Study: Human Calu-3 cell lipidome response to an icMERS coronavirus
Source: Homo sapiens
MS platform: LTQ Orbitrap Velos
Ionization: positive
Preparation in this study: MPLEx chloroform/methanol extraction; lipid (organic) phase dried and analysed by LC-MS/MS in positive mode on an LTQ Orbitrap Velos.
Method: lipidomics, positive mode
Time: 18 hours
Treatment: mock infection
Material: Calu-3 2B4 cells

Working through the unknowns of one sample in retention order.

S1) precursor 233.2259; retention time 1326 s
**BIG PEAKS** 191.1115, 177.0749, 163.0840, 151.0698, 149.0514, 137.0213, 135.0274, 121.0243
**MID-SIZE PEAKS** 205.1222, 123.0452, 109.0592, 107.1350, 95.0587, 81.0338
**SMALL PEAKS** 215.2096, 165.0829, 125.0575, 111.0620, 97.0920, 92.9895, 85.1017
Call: Ion formula C17H29+; adduct and structure open. This scan alone may not settle the call. Some main peaks are unassigned, so the spectrum may be mixed.

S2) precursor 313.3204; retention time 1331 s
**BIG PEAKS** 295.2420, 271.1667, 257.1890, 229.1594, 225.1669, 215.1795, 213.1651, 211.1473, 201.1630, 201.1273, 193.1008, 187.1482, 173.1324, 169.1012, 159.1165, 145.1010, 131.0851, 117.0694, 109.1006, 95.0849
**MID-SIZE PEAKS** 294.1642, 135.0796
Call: Ion formula probably C19H41N2O+. This scan alone may not settle the call.

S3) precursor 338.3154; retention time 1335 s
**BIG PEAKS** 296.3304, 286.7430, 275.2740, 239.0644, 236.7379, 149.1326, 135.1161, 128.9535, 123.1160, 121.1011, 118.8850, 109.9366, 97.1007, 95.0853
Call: Fragments with one fitting formula: 149.1326 C11H17+, 135.1161 C10H15+, 123.1160 C9H15+, 121.1011 C9H13+, 97.1007 C7H13+, 95.0853 C7H11+.

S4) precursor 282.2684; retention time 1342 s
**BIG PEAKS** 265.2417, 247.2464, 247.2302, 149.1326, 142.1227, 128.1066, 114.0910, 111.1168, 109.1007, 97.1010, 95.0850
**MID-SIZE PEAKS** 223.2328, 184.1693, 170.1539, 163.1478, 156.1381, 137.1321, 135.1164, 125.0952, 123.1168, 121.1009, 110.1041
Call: Losses from the precursor: NH3 to 265.2417.

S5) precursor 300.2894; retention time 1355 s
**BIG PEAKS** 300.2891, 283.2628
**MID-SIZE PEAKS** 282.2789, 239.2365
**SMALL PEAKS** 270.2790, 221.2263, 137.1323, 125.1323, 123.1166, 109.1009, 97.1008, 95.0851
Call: [M+H]+ of C18H37NO2; probably Palmitoylethanolamide, CCCCCCCCCCCCCCCC(=O)NCCO or a near isomer. Class: Organonitrogen compounds. Estimated probability 0.74.
Chance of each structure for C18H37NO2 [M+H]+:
- Palmitoylethanolamide, CCCCCCCCCCCCCCCC(=O)NCCO, p=0.74
- 2-aminoethyl hexadecanoate, CCCCCCCCCCCCCCCC(=O)OCCN, p=0.04
- none of these, p=0.22
Annotated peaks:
- 300.2891 = C18H38NO2+ (precursor)
- 283.2628 = C18H35O2+ loss of NH3
- 282.2789 = C18H36NO+ loss of H2O
- 270.2790 = C17H36NO+ loss of CH2O
- 239.2365 = C16H31O+ loss of C2H7NO
- 109.1009 = C8H13+
- 95.0851 = C7H11+

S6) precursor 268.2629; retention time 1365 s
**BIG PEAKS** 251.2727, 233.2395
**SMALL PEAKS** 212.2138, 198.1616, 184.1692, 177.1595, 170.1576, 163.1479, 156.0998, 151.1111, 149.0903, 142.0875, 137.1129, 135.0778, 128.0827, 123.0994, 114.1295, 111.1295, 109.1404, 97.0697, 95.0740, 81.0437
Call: Ion formula C17H34NO+; adduct and structure open. This scan alone may not settle the call. Some main peaks are unassigned, so the spectrum may be mixed.

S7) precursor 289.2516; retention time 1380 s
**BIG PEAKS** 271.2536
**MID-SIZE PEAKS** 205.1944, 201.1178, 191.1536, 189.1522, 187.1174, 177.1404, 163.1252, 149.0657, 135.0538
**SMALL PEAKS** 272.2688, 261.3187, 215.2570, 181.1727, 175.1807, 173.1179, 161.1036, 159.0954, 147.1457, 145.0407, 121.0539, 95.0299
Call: Ion formula C20H33O+; adduct and structure open. This scan alone may not settle the call. Some main peaks are unassigned, so the spectrum may be mixed.

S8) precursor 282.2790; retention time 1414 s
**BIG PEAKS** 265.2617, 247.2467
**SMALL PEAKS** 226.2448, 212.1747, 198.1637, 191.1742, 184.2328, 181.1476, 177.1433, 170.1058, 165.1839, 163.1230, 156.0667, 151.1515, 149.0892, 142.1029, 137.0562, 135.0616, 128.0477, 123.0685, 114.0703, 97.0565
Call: Ion formula probably C18H36NO+. Some main peaks are unassigned, so the spectrum may be mixed.

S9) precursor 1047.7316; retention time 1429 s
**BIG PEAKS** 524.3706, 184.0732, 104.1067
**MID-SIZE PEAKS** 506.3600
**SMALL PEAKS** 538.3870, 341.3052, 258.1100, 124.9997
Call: Ion formula C52H109N2O14P2+; adduct and structure open. Class: Glycerophospholipids. Estimated probability 0.99.
Annotated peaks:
- 184.0732 = C5H15NO4P+
- 104.1067 = C5H14NO+

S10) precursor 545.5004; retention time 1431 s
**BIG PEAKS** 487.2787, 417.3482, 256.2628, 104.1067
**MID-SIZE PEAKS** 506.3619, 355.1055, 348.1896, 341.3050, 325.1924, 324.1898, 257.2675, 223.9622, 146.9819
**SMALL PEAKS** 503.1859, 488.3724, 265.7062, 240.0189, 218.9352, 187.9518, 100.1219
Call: Ion formula C33H66N2NaO2+; adduct and structure open. Another ion of the same compound would help confirm this. Some main peaks are unassigned, so the spectrum may be mixed.

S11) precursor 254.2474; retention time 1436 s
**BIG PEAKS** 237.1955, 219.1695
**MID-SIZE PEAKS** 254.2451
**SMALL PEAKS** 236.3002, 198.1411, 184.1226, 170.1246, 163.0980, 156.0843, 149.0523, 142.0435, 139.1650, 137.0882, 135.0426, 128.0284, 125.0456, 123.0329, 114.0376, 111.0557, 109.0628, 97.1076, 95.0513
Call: Ion formula C16H32NO+; adduct and structure open. This scan alone may not settle the call. Some main peaks are unassigned, so the spectrum may be mixed.

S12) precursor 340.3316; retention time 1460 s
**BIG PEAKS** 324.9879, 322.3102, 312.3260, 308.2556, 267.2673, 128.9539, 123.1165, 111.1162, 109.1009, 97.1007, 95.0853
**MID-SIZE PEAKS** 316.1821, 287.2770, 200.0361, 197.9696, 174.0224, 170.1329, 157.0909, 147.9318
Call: Fragments with one fitting formula: 123.1165 C9H15+, 111.1162 C8H15+, 109.1009 C8H13+, 97.1007 C7H13+, 95.0853 C7H11+. Candidate ion formulas, none certain: C20H42N3O+ (47% of fragment height).

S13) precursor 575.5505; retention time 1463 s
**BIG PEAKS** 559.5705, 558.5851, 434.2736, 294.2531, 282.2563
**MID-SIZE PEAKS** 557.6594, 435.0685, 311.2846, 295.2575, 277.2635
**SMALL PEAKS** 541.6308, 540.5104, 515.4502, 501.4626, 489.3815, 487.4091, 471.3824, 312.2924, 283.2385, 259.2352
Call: Ion formula C37H71N2O2+; adduct and structure open. This scan alone may not settle the call.

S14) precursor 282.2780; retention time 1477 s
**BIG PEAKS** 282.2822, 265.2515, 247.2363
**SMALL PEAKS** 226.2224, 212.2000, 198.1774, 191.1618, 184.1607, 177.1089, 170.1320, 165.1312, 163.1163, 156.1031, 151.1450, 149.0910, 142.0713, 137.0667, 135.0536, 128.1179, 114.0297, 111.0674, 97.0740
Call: Ion formula C18H36NO+; adduct and structure open. Class: Fatty Acyls. This scan alone may not settle the call. Estimated probability 0.98.
Annotated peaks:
- 265.2515 = C18H33O+ loss of NH3

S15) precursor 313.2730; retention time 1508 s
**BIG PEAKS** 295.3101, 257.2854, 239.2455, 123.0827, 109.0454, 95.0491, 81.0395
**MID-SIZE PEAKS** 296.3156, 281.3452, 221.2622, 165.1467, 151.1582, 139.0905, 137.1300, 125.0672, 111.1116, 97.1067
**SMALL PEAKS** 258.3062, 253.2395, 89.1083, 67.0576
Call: Ion formula C19H37O3+; adduct and structure open. This scan alone may not settle the call.

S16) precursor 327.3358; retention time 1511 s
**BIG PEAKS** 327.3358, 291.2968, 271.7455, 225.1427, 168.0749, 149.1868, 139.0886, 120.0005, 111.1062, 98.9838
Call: Ion formula C20H43N2O+; adduct and structure open. This scan alone may not settle the call.

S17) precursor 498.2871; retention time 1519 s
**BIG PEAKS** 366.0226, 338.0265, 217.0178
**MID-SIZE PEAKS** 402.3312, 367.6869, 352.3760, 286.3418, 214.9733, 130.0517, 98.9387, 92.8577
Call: Ion formula probably C26H44NO6S+. This scan alone may not settle the call. Some main peaks are unassigned, so the spectrum may be mixed.

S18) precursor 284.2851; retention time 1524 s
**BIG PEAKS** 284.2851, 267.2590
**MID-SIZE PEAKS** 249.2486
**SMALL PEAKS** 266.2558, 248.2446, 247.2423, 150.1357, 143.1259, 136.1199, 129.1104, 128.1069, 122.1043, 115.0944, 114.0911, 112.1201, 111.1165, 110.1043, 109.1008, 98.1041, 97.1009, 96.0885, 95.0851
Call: Losses from the precursor: NH3 to 267.2590, H2O + NH3 to 249.2486.

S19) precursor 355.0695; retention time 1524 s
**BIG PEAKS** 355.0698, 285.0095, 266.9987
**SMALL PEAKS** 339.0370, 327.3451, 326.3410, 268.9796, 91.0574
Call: Reads as siloxane background ion. Estimated probability 0.95.

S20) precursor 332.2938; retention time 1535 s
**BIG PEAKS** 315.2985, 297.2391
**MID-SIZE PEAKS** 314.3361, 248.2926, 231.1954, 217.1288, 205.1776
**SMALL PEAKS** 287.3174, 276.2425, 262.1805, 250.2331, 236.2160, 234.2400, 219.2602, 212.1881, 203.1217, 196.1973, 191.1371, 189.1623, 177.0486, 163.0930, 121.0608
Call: Ion formula C22H38NO+; adduct and structure open. This scan alone may not settle the call. Some main peaks are unassigned, so the spectrum may be mixed.

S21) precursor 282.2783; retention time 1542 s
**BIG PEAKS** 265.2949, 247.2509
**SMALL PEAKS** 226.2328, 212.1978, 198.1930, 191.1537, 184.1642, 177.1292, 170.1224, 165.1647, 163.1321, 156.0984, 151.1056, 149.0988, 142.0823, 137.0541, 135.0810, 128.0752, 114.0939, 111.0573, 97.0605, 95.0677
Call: Ion formula probably C18H36NO+. Some main peaks are unassigned, so the spectrum may be mixed.

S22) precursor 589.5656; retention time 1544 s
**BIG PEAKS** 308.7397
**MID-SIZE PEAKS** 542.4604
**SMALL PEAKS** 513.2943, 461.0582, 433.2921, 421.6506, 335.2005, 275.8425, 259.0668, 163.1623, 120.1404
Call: Ion formula probably C38H73N2O2+. This scan alone may not settle the call. Some main peaks are unassigned, so the spectrum may be mixed.
